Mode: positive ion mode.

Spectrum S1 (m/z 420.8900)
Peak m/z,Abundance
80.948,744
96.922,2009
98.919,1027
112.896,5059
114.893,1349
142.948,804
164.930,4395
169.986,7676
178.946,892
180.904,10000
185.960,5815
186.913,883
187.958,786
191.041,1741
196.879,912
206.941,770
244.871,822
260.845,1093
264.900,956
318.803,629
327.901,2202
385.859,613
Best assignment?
Reads as inorganic or metal-containing ion. (p = 0.65). RT = 16 s

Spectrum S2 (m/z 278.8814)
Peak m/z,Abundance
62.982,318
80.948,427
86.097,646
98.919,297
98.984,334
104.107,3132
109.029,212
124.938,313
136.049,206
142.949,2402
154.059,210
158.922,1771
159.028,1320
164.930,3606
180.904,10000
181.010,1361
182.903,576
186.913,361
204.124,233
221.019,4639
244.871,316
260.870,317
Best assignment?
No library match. No formula scored well. Precursor loses H3PO4 to 180.904. RT = 20 s

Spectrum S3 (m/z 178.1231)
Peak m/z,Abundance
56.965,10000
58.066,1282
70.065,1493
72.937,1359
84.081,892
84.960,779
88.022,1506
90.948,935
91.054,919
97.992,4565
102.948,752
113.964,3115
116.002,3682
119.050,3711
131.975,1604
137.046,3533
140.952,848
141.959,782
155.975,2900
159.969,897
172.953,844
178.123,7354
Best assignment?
Ion formula probably C11H16NO+. This spectrum alone may not be enough to confirm it. Some main peaks are unassigned, so the spectrum may be mixed. RT = 35 s

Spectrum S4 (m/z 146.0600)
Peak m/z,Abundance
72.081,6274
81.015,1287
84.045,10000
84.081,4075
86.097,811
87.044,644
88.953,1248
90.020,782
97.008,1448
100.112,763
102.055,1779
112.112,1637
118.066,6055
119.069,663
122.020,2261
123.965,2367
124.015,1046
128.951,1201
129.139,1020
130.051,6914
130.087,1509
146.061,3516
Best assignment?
The ion is C9H8NO+. Some main peaks are unassigned, so the spectrum may be mixed. RT = 61 s

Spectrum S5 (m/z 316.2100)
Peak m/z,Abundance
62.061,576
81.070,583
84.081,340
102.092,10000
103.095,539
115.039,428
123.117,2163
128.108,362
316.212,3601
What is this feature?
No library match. Tentative formulas, best first: C14H31NNaO5+ 0.16. Low-mass fragments fit 123.117 C9H15+, 102.092 C5H12NO+, 81.070 C6H9+, 62.061 C2H8NO+. RT = 98 s

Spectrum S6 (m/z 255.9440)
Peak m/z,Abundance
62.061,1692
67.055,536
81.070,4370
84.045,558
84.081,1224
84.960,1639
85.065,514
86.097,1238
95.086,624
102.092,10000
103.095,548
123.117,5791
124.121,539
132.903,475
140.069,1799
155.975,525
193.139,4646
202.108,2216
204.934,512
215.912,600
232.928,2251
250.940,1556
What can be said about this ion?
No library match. No formula scored well. RT = 111 s

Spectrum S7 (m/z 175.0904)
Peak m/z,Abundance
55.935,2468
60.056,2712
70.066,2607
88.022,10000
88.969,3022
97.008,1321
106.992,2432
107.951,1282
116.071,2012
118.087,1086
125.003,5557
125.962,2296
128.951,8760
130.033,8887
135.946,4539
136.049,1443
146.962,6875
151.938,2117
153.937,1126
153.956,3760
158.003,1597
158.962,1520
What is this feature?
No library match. No formula scored well. Precursor loses C2H7N to 130.033. Low-mass fragments fit 70.066 C4H8N+. RT = 134 s

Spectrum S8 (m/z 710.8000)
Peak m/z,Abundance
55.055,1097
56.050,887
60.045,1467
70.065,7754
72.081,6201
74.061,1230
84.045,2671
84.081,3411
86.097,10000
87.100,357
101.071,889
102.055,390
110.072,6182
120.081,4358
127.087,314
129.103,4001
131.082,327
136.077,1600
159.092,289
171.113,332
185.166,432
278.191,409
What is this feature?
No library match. No formula scored well. Low-mass fragments fit 136.077 C8H10NO+, 129.103 C6H13N2O+, 120.081 C8H10N+, 110.072 C5H8N3+, 101.071 C4H9N2O+, 86.097 C5H12N+, 84.081 C5H10N+, 84.045 C4H6NO+, 74.061 C3H8NO+, 72.081 C4H10N+, 70.065 C4H8N+, 60.045 C2H6NO+, 56.050 C3H6N+, 55.055 C4H7+. RT = 219 s

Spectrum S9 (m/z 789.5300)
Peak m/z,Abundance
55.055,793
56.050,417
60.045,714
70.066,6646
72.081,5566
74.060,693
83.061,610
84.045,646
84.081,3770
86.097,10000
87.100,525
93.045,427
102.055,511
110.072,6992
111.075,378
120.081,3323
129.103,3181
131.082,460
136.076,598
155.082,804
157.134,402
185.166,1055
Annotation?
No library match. No formula scored well. Low-mass fragments fit 155.082 C7H11N2O2+, 136.076 C8H10NO+, 129.103 C6H13N2O+, 120.081 C8H10N+, 110.072 C5H8N3+, 102.055 C4H8NO2+, 86.097 C5H12N+, 84.081 C5H10N+, 84.045 C4H6NO+, 83.061 C4H7N2+, 74.060 C3H8NO+, 72.081 C4H10N+, 70.066 C4H8N+, 60.045 C2H6NO+, 55.055 C4H7+. RT = 224 s

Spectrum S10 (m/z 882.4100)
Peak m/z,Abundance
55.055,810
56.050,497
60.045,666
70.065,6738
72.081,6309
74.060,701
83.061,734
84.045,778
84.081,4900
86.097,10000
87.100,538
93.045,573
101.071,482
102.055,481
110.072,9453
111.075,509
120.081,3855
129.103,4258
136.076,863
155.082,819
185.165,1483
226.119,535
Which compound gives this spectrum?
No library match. No formula scored well. Low-mass fragments fit 155.082 C7H11N2O2+, 136.076 C8H10NO+, 129.103 C6H13N2O+, 120.081 C8H10N+, 110.072 C5H8N3+, 93.045 C5H5N2+, 86.097 C5H12N+, 84.081 C5H10N+, 84.045 C4H6NO+, 83.061 C4H7N2+, 74.060 C3H8NO+, 72.081 C4H10N+, 70.065 C4H8N+, 60.045 C2H6NO+, 55.055 C4H7+. RT = 226 s

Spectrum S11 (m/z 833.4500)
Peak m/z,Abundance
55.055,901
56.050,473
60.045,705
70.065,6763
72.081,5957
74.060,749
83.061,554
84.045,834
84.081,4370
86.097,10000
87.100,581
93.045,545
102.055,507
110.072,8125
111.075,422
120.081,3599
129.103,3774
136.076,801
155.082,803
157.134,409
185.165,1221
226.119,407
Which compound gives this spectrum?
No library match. No formula scored well. Low-mass fragments fit 155.082 C7H11N2O2+, 136.076 C8H10NO+, 129.103 C6H13N2O+, 120.081 C8H10N+, 110.072 C5H8N3+, 102.055 C4H8NO2+, 93.045 C5H5N2+, 86.097 C5H12N+, 84.081 C5H10N+, 84.045 C4H6NO+, 83.061 C4H7N2+, 74.060 C3H8NO+, 72.081 C4H10N+, 70.065 C4H8N+, 60.045 C2H6NO+, 55.055 C4H7+. RT = 228 s

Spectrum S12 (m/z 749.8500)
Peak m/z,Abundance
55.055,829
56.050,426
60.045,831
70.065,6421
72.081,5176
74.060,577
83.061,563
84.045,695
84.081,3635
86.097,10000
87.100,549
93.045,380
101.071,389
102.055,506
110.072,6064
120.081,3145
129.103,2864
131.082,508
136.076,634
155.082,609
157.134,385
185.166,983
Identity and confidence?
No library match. No formula scored well. Low-mass fragments fit 155.082 C7H11N2O2+, 136.076 C8H10NO+, 131.082 C5H11N2O2+, 129.103 C6H13N2O+, 120.081 C8H10N+, 110.072 C5H8N3+, 102.055 C4H8NO2+, 86.097 C5H12N+, 84.081 C5H10N+, 84.045 C4H6NO+, 83.061 C4H7N2+, 74.060 C3H8NO+, 72.081 C4H10N+, 70.065 C4H8N+, 60.045 C2H6NO+, 55.055 C4H7+. RT = 229 s

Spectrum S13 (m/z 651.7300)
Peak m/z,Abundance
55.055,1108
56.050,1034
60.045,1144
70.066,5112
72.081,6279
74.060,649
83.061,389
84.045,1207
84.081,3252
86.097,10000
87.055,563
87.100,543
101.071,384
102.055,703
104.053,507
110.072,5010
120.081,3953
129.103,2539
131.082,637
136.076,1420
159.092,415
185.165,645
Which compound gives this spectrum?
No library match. No formula scored well. Low-mass fragments fit 136.076 C8H10NO+, 131.082 C5H11N2O2+, 129.103 C6H13N2O+, 120.081 C8H10N+, 110.072 C5H8N3+, 102.055 C4H8NO2+, 87.055 C3H7N2O+, 86.097 C5H12N+, 84.081 C5H10N+, 84.045 C4H6NO+, 74.060 C3H8NO+, 72.081 C4H10N+, 70.066 C4H8N+, 60.045 C2H6NO+, 56.050 C3H6N+, 55.055 C4H7+. RT = 234 s

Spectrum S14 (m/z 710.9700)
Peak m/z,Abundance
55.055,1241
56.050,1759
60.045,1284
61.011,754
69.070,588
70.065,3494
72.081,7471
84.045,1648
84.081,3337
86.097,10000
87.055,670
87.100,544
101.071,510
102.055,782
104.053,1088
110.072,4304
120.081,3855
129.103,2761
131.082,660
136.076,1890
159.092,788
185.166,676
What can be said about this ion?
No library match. No formula scored well. Low-mass fragments fit 159.092 C10H11N2+, 136.076 C8H10NO+, 131.082 C5H11N2O2+, 129.103 C6H13N2O+, 120.081 C8H10N+, 110.072 C5H8N3+, 102.055 C4H8NO2+, 101.071 C4H9N2O+, 87.055 C3H7N2O+, 86.097 C5H12N+, 84.081 C5H10N+, 84.045 C4H6NO+, 72.081 C4H10N+, 70.065 C4H8N+, 69.070 C5H9+, 60.045 C2H6NO+, 56.050 C3H6N+, 55.055 C4H7+. RT = 249 s

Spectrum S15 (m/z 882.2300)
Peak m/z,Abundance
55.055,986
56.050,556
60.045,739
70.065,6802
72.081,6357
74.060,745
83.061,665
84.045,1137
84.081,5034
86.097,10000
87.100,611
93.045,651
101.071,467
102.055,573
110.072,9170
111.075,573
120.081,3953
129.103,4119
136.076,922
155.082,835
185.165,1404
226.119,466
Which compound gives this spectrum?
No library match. No formula scored well. Low-mass fragments fit 155.082 C7H11N2O2+, 136.076 C8H10NO+, 129.103 C6H13N2O+, 120.081 C8H10N+, 110.072 C5H8N3+, 102.055 C4H8NO2+, 93.045 C5H5N2+, 86.097 C5H12N+, 84.081 C5H10N+, 84.045 C4H6NO+, 83.061 C4H7N2+, 74.060 C3H8NO+, 72.081 C4H10N+, 70.065 C4H8N+, 60.045 C2H6NO+, 56.050 C3H6N+, 55.055 C4H7+. RT = 249 s

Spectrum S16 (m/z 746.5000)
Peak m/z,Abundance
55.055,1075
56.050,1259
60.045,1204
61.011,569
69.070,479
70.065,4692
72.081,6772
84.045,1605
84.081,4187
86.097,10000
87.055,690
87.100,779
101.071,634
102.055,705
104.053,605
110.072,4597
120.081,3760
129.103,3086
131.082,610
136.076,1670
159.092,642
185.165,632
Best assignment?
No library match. No formula scored well. Low-mass fragments fit 159.092 C10H11N2+, 136.076 C8H10NO+, 131.082 C5H11N2O2+, 129.103 C6H13N2O+, 120.081 C8H10N+, 110.072 C5H8N3+, 102.055 C4H8NO2+, 101.071 C4H9N2O+, 87.055 C3H7N2O+, 86.097 C5H12N+, 84.081 C5H10N+, 84.045 C4H6NO+, 72.081 C4H10N+, 70.065 C4H8N+, 60.045 C2H6NO+, 56.050 C3H6N+, 55.055 C4H7+. RT = 253 s

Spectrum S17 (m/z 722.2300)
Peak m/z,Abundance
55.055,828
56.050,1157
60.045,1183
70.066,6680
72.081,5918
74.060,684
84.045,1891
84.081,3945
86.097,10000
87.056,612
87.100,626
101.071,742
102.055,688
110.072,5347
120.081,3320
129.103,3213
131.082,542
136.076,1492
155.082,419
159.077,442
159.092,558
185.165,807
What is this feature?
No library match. No formula scored well. Low-mass fragments fit 159.092 C10H11N2+, 136.076 C8H10NO+, 131.082 C5H11N2O2+, 129.103 C6H13N2O+, 120.081 C8H10N+, 110.072 C5H8N3+, 102.055 C4H8NO2+, 101.071 C4H9N2O+, 87.056 C3H7N2O+, 86.097 C5H12N+, 84.081 C5H10N+, 84.045 C4H6NO+, 74.060 C3H8NO+, 72.081 C4H10N+, 70.066 C4H8N+, 60.045 C2H6NO+, 56.050 C3H6N+, 55.055 C4H7+. RT = 254 s

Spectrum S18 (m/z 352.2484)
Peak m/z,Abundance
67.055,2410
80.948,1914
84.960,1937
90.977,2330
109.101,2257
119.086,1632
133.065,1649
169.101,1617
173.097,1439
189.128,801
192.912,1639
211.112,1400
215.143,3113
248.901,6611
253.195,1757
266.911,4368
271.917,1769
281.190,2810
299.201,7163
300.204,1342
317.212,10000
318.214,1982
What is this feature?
Likely formula C20H30O4 ([M+NH4]+, ion C20H34NO4+). (p = 0.84). RT = 267 s.
Annotated peaks: 67.055 C5H7+ | 109.101 C8H13+ | 119.086 C9H11+ | 133.065 C9H9O+ | 169.101 C13H13+ | 173.097 C12H13O+ | 189.128 C13H17O+ | 253.195 C19H25+ loss of CH9NO4 | 281.190 C20H25O+ loss of H9NO3 | 299.201 C20H27O2+ loss of 2 H2O + NH3 | 317.212 C20H29O3+ loss of H2O + NH3
Chance of each structure for C20H30O4 [M+NH4]+: prostaglandin J2, CCCCCC(O)C=CC1=C(C=CCCCCC(=O)O)CCC1=O: 0.21 | something else: 0.79

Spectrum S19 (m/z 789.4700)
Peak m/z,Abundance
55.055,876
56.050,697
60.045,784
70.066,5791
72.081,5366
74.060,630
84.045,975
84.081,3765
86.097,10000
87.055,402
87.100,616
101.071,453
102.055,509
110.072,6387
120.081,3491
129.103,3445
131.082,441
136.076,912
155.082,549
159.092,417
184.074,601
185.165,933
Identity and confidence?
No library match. No formula scored well. Low-mass fragments fit 155.082 C7H11N2O2+, 136.076 C8H10NO+, 129.103 C6H13N2O+, 120.081 C8H10N+, 110.072 C5H8N3+, 102.055 C4H8NO2+, 86.097 C5H12N+, 84.081 C5H10N+, 84.045 C4H6NO+, 74.060 C3H8NO+, 72.081 C4H10N+, 70.066 C4H8N+, 60.045 C2H6NO+, 56.050 C3H6N+, 55.055 C4H7+. RT = 278 s

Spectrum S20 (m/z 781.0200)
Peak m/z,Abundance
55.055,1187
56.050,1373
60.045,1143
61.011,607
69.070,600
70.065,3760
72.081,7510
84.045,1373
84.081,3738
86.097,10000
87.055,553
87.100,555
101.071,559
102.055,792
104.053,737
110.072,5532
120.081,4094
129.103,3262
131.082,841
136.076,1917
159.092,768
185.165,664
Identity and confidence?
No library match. No formula scored well. Low-mass fragments fit 159.092 C10H11N2+, 136.076 C8H10NO+, 131.082 C5H11N2O2+, 129.103 C6H13N2O+, 120.081 C8H10N+, 110.072 C5H8N3+, 102.055 C4H8NO2+, 101.071 C4H9N2O+, 87.055 C3H7N2O+, 86.097 C5H12N+, 84.081 C5H10N+, 84.045 C4H6NO+, 72.081 C4H10N+, 70.065 C4H8N+, 69.070 C5H9+, 60.045 C2H6NO+, 56.050 C3H6N+, 55.055 C4H7+. RT = 281 s

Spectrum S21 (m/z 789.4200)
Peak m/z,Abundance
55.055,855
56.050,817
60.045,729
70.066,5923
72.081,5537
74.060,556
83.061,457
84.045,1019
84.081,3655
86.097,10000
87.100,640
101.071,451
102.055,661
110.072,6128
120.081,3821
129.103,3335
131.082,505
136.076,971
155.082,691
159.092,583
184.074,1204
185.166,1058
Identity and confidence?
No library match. No formula scored well. Low-mass fragments fit 159.092 C10H11N2+, 155.082 C7H11N2O2+, 136.076 C8H10NO+, 131.082 C5H11N2O2+, 129.103 C6H13N2O+, 120.081 C8H10N+, 110.072 C5H8N3+, 102.055 C4H8NO2+, 86.097 C5H12N+, 84.081 C5H10N+, 84.045 C4H6NO+, 74.060 C3H8NO+, 72.081 C4H10N+, 70.066 C4H8N+, 60.045 C2H6NO+, 56.050 C3H6N+, 55.055 C4H7+. RT = 282 s

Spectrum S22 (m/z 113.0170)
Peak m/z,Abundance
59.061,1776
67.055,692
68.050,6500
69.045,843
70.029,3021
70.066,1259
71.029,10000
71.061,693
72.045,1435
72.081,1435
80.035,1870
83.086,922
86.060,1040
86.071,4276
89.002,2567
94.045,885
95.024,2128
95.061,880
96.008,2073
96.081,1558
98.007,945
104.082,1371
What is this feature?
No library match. No formula scored well. RT = 301 s

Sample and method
Organism or sample type: Mus musculus
Instrument: Q Exactive
Study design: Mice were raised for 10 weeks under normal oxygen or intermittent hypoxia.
This injection: material: aorta
Study: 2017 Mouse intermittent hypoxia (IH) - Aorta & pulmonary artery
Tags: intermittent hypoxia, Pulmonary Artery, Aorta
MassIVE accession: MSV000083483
